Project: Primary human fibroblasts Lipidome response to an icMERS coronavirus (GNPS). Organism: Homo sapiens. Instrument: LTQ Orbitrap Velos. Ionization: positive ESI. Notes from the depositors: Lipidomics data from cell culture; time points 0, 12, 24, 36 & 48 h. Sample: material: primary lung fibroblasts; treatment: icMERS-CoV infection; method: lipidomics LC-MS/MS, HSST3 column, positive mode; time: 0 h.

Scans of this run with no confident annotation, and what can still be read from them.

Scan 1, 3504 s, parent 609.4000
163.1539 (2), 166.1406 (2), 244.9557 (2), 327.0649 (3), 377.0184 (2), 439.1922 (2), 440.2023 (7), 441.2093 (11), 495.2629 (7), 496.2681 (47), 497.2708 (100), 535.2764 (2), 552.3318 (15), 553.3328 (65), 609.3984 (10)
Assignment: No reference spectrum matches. Ranked ion formulas (unconfirmed): C34H57O9+ (score 0.10, explains 66%).

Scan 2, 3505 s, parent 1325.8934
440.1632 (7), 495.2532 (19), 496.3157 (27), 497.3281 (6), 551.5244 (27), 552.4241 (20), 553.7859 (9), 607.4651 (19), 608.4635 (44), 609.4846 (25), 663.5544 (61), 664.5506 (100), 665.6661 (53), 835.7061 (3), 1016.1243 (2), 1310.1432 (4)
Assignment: Best ion formula, uncertain: C84H127O8P2+. Another ion of the same compound would help confirm this. Some main peaks are unassigned, so the spectrum may be mixed.

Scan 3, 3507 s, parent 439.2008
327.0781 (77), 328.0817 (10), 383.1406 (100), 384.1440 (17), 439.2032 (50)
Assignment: C26H32O4P+; most likely C26H31O4P as [M+H]+. No structure assigned. Estimated probability 0.78.
Peak formulas, by exact mass: 327.0781 = C18H16O4P+ | 383.1406 = C22H24O4P+ | 439.2032 = C26H32O4P+ (precursor)
Structure candidates for C26H31O4P [M+H]+, most likely first: bis(4-tert-butylphenyl) phenyl phosphate, CC(C)(C)c1ccc(OP(=O)(Oc2ccccc2)Oc2ccc(C(C)(C)C)cc2)cc1 (30%) | bis(2-tert-butylphenyl) phenyl phosphate, CC(C)(C)c1ccccc1OP(=O)(Oc1ccccc1)Oc1ccccc1C(C)(C)C (12%) | (2,4-ditert-butylphenyl) diphenyl phosphate, CC(C)(C)c1ccc(OP(=O)(Oc2ccccc2)Oc2ccccc2)c(C(C)(C)C)c1 (3%) | other (55%)

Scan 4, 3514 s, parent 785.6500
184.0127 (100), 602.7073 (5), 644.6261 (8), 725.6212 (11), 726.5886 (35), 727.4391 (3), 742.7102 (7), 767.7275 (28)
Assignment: C45H90N2O6P+; most likely C45H89N2O6P as [M+H]+. No structure assigned. Estimated probability 0.78.
Peak formulas, by exact mass: 725.6212 = C44H86O5P+

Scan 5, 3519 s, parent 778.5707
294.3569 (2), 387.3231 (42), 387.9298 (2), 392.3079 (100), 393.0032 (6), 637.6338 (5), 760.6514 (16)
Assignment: Ion formula C45H81NO7P+; adduct and structure open. Class: Glycerophospholipids. A better scan would help confirm this. Estimated probability 0.97.
Peak formulas, by exact mass: 387.3231 = C26H43O2+

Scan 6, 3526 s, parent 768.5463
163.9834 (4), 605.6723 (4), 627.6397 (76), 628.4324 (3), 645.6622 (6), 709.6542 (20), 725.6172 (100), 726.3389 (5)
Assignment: Ion formula C41H80NNaO8P+; adduct and structure open. A better scan would help confirm this. Some main peaks are unassigned, so the spectrum may be mixed.

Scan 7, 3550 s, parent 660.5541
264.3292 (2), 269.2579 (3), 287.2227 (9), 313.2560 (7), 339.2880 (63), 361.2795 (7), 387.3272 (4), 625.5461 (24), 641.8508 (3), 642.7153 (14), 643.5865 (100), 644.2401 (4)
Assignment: Ion formula C41H74NO5+; adduct and structure open. Some main peaks are unassigned, so the spectrum may be mixed.

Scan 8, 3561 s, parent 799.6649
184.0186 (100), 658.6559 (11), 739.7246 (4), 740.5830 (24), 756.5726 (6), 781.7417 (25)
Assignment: Best ion formula, uncertain: C46H92N2O6P+. A better scan would help confirm this.

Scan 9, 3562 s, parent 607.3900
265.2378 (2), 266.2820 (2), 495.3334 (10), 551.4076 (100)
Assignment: Best ion formula, uncertain: C38H56O4P+. A better scan would help confirm this.

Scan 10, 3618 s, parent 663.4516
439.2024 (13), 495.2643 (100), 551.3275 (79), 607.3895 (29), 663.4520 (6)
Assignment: [M+H]+ of C42H63O4P; probably Tris(2,4-di-tert-butylphenyl)phosphate, CC(C)(C)c1ccc(OP(=O)(Oc2ccc(C(C)(C)C)cc2C(C)(C)C)Oc2ccc(C(C)(C)C)cc2C(C)(C)C)c(C(C)(C)C)c1 or a near isomer. Class: Organic phosphoric acids and derivatives. Estimated probability 0.75.
Peak formulas, by exact mass: 439.2024 = C26H32O4P+ | 495.2643 = C30H40O4P+ | 551.3275 = C34H48O4P+ | 607.3895 = C38H56O4P+ | 663.4520 = C42H64O4P+ (precursor)
Structure candidates for C42H63O4P [M+H]+, most likely first: Tris(2,4-di-tert-butylphenyl)phosphate, CC(C)(C)c1ccc(OP(=O)(Oc2ccc(C(C)(C)C)cc2C(C)(C)C)Oc2ccc(C(C)(C)C)cc2C(C)(C)C)c(C(C)(C)C)c1 (40%) | tris(3,5-ditert-butylphenyl) phosphate, CC(C)(C)c1cc(OP(=O)(Oc2cc(C(C)(C)C)cc(C(C)(C)C)c2)Oc2cc(C(C)(C)C)cc(C(C)(C)C)c2)cc(C(C)(C)C)c1 (4%) | other (56%)

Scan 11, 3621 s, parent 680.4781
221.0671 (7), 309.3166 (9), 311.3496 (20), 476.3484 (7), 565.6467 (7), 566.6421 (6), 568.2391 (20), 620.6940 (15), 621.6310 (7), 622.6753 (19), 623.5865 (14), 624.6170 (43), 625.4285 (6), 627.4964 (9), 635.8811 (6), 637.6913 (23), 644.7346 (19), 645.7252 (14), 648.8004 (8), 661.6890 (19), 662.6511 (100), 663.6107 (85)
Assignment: Best ion formula, uncertain: C42H67NO4P+. Another ion of the same compound would help confirm this.

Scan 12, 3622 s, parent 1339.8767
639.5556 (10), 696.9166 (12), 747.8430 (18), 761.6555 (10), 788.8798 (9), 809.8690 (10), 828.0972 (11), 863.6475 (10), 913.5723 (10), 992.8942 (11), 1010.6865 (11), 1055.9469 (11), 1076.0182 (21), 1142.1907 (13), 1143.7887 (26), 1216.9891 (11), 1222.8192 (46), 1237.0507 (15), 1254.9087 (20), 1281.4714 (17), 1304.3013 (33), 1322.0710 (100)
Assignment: Best ion formula, uncertain: C68H127N2O23+. Another ion of the same compound would help confirm this. Some main peaks are unassigned, so the spectrum may be mixed.

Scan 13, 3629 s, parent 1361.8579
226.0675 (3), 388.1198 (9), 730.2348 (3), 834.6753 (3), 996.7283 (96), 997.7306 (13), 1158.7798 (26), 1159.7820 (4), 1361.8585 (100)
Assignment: C68H126N2NaO23+; most likely C68H126N2O23 as [M+Na]+. No structure assigned. Estimated probability 0.85.
Peak formulas, by exact mass: 388.1198 = C14H23NNaO10+ | 1158.7798 = C60H113NNaO18+ | 1361.8585 = C68H126N2NaO23+ (precursor)
Structure candidates for C68H126N2O23 [M+Na]+, most likely first: Gb4Cer d18:1/24:0, CCCCCCCCCCCCCC=CC(O)C(COC1OC(CO)C(OC2OC(CO)C(OC3OC(CO)C(O)C(OC4OC(CO)C(O)C(O)C4NC(C)=O)C3O)C(O)C2O)C(O)C1O)NC(=O)CCCCCCCCCCCCCCCCCCCCCCC (12%) | other (88%)

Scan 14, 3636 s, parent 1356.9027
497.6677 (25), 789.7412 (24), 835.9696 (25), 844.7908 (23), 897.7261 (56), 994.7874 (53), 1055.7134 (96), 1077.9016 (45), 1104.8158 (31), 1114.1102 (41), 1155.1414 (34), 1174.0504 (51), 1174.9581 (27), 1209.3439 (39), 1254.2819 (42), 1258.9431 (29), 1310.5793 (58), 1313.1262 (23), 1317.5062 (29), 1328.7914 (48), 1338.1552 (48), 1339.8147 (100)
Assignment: Best ion formula, uncertain: C68H130N3O23+. Another ion of the same compound would help confirm this.

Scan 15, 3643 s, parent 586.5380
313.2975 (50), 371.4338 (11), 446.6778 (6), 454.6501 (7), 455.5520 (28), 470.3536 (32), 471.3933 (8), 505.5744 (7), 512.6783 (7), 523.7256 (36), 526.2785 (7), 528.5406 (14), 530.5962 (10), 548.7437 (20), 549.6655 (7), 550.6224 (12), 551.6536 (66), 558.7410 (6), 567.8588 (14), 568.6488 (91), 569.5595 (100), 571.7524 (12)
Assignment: Best ion formula, uncertain: C35H72NO5+. A better scan would help confirm this.

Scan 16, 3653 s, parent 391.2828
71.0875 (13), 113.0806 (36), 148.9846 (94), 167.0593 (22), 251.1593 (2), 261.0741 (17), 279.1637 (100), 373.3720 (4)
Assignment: Best ion formula, uncertain: C24H39O4+. A better scan would help confirm this. Some main peaks are unassigned, so the spectrum may be mixed.

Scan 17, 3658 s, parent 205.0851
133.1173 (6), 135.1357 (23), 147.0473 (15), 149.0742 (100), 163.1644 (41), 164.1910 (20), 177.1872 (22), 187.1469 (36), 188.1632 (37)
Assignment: Best ion formula, uncertain: C12H13O3+. A better scan would help confirm this. Some main peaks are unassigned, so the spectrum may be mixed.

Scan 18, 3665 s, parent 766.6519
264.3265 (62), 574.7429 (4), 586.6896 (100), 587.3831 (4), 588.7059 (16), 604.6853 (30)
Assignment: Ion formula C46H88NO7+; adduct and structure open. A better scan would help confirm this. Some main peaks are unassigned, so the spectrum may be mixed.

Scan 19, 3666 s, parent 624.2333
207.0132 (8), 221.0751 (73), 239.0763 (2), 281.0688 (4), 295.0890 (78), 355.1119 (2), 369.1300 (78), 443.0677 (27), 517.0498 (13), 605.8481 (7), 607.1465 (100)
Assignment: Reads as siloxane background ion. A better scan would help confirm this. Estimated probability 0.93.

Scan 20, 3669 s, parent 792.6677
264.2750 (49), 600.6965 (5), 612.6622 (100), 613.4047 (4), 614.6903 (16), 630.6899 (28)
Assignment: Best ion formula, uncertain: C48H90NO7+. A better scan would help confirm this.

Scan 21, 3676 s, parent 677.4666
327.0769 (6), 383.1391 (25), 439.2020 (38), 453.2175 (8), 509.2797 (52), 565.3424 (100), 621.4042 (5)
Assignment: Best ion formula, uncertain: C43H66O4P+. Estimated probability 0.52.
Peak formulas, by exact mass: 327.0769 = C18H16O4P+ | 383.1391 = C22H24O4P+ | 439.2020 = C26H32O4P+ | 453.2175 = C27H34O4P+ | 509.2797 = C31H42O4P+ | 565.3424 = C35H50O4P+ | 621.4042 = C39H58O4P+

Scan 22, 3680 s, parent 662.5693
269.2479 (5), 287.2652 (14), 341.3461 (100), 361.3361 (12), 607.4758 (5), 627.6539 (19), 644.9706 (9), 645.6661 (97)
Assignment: Best ion formula, uncertain: C41H76NO5+. A better scan would help confirm this. Some main peaks are unassigned, so the spectrum may be mixed.
